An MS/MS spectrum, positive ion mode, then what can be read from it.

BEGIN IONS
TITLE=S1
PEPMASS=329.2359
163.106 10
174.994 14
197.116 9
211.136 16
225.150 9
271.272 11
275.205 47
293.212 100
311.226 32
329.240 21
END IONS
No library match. No confident formula. Precursor loses H2O to 311.226, 3 H2O to 275.205. Eluted at 1081 s.

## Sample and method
Source: Aspergillus sydowii
Mass spectrometer: TripleTOF 5600
Preparation in this study: Cell-free supernatant lyophilized, extracted with cold acetone, resuspended in water:acetonitrile 95:5. Phenyl-Hexyl nanoLC, TripleTOF 5600+ ESI positive, data-dependent acquisition.
This injection: method: TripleTOF 5600+ positive, Phenyl-Hexyl nanoLC; time: 4 days; material: culture supernatant; treatment: 5.13 M NaCl; strain: EXF-12860
Project: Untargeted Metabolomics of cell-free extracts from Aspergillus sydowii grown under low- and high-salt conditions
